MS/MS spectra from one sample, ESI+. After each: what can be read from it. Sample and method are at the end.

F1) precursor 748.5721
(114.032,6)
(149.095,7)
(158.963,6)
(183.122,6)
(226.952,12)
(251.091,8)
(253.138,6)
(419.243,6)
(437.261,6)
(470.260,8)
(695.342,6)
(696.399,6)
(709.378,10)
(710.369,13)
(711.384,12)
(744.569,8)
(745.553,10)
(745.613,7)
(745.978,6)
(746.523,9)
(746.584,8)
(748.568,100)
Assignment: Ion formula probably C42H79NNaO8+. Another ion of the same compound would help confirm this. Eluted at 8.9 min.

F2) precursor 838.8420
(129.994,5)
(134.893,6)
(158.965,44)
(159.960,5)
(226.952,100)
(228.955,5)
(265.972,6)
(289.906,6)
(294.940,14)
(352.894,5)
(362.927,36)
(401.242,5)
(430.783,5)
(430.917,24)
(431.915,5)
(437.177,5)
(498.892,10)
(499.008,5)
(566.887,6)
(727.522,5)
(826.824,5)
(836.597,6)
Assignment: Probably not a sample metabolite as such: salt cluster ion, C12H12O24Na13+. Eluted at 9.6 min.

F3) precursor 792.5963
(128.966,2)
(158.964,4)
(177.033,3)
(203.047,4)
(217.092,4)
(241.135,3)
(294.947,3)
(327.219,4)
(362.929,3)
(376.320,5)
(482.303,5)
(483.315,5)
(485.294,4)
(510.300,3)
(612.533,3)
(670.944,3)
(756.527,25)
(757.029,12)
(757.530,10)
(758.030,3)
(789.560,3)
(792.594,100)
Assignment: Ion formula probably C44H83NNaO9+. Another ion of the same compound would help confirm this. Eluted at 9.4 min.

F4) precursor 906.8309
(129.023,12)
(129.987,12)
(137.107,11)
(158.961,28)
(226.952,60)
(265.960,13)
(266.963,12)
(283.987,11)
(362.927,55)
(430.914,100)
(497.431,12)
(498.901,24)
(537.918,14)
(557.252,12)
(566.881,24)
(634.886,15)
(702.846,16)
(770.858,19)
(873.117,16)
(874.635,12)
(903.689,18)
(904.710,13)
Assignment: Probably not a sample metabolite as such: salt cluster ion, C13H13O26Na14+. This scan alone may not settle the call. Eluted at 9.5 min.

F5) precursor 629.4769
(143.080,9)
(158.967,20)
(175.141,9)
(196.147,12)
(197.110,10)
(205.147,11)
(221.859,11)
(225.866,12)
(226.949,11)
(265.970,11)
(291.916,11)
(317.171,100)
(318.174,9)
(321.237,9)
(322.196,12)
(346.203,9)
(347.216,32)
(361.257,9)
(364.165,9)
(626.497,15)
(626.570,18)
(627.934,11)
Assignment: Ion formula probably C39H65O6+. This scan alone may not settle the call. Much of the strong signal is not assigned to this ion. Eluted at 9.2 min.

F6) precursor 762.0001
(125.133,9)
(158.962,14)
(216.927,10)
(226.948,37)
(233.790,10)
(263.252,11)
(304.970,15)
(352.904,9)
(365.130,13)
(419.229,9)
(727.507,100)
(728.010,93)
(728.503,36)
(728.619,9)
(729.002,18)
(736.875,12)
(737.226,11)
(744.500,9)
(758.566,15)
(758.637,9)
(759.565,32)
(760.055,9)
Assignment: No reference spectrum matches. No confident formula. Precursor loses H2S to 728.010. Low-mass fragments fit 125.133 C9H17+. Eluted at 9.1 min.

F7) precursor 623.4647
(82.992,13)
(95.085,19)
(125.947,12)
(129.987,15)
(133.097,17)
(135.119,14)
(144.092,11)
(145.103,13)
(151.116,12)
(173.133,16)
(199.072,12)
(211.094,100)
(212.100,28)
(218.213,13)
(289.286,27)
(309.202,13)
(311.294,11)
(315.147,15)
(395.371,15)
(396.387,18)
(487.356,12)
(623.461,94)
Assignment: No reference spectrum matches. No confident formula. Low-mass fragments fit 173.133 C13H17+. Eluted at 8.9 min.

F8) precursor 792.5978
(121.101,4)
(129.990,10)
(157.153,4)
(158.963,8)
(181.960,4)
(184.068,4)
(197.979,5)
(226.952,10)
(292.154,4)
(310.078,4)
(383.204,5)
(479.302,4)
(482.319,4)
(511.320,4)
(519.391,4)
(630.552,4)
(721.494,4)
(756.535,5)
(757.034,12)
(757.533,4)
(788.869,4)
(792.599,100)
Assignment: Ion formula probably C44H83NNaO9+. Another ion of the same compound would help confirm this. Eluted at 9.5 min.

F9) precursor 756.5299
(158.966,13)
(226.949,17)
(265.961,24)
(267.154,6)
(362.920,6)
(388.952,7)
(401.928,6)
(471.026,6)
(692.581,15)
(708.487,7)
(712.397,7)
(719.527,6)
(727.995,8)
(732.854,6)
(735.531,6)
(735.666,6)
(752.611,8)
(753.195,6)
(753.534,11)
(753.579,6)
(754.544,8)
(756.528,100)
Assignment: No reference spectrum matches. No confident formula. Eluted at 9.3 min.

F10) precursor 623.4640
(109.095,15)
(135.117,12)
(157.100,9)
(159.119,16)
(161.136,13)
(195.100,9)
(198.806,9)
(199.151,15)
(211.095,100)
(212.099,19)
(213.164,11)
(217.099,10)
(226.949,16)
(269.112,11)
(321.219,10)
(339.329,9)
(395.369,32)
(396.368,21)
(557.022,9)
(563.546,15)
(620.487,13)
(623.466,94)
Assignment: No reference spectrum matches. No confident formula. Low-mass fragments fit 157.100 C12H13+, 135.117 C10H15+. Eluted at 8.9 min.

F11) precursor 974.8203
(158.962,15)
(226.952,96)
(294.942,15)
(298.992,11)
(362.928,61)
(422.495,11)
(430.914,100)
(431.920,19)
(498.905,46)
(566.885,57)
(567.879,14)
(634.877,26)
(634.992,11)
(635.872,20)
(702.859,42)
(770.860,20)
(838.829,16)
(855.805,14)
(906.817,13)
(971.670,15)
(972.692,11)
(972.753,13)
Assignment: Ion formula probably C63H108NO6+. Much of the strong signal is not assigned to this ion. Eluted at 9.6 min.

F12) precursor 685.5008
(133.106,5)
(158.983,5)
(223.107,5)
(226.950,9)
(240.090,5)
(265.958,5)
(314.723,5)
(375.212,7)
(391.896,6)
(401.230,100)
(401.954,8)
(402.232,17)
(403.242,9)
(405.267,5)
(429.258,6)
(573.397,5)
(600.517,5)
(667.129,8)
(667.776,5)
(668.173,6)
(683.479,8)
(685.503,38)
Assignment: Ion formula probably C40H70NaO7+. Eluted at 9.2 min.
Peaks:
m/z 401.230 C22H34NaO5+
m/z 685.503 C40H70NaO7+ (precursor)

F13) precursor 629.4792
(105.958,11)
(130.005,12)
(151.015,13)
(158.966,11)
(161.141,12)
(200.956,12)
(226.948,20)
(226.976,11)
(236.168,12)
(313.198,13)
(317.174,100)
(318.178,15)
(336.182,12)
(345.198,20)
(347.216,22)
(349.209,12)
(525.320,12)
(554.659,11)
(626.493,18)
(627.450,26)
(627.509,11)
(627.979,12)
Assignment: Ion formula probably C39H65O6+. This scan alone may not settle the call. Much of the strong signal is not assigned to this ion. Eluted at 9.2 min.

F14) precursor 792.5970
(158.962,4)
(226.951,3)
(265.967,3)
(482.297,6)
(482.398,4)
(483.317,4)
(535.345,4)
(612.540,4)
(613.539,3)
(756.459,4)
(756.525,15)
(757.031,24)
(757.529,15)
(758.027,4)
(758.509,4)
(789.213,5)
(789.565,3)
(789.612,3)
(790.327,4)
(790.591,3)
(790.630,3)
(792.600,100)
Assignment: Ion formula probably C44H83NNaO9+. Another ion of the same compound would help confirm this. Eluted at 9.4 min.

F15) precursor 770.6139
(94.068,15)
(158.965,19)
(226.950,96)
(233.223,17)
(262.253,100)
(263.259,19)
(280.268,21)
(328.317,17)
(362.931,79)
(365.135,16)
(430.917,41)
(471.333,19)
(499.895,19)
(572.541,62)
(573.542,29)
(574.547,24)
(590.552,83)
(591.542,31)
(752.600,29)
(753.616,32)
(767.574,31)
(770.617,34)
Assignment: Likely formula C44H83NO9 ([M+H]+, ion C44H84NO9+). Eluted at 9.4 min.

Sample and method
Organism listed for the study: Homo sapiens
MS platform: maXis
Preparation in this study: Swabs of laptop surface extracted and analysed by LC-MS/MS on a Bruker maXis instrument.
Study design: Swab samples were collected from a laptop surface and analysed by LC-MS/MS to profile surface chemistry.
This injection: material: laptop surface swab; setting: laptop surface
Data set: laptop v3
